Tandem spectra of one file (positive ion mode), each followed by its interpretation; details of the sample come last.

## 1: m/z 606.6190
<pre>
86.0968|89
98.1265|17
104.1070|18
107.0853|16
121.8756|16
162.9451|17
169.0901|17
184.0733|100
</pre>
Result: Fragments with one fitting formula: 104.1070 C5H14NO+, 86.0968 C5H12N+. RT 361 s.

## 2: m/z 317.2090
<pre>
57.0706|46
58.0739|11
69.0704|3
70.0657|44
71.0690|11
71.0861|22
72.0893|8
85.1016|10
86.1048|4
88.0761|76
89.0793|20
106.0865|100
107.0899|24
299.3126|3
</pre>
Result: Fragments with one fitting formula: 106.0865 C4H12NO2+, 88.0761 C4H10NO+, 85.1016 C6H13+, 71.0861 C5H11+, 70.0657 C4H8N+, 57.0706 C4H9+. RT 360 s.

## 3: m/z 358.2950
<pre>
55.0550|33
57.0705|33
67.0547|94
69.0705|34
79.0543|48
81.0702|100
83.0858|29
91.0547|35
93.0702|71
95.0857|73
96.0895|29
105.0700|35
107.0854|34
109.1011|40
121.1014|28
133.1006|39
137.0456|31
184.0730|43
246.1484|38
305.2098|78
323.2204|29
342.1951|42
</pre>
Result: Fragments with one fitting formula: 121.1014 C9H13+, 105.0700 C8H9+, 95.0857 C7H11+, 93.0702 C7H9+, 91.0547 C7H7+, 83.0858 C6H11+, 81.0702 C6H9+, 79.0543 C6H7+, 69.0705 C5H9+, 67.0547 C5H7+, 57.0705 C4H9+, 55.0550 C4H7+. RT 361 s.

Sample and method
Species: Papio
Acquired on: Q Exactive
Preparation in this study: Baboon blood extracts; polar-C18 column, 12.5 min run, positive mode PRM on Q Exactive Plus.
Material: blood
Method: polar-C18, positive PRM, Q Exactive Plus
Title: Massive UTEP BB Pos PRM 04192019
Repository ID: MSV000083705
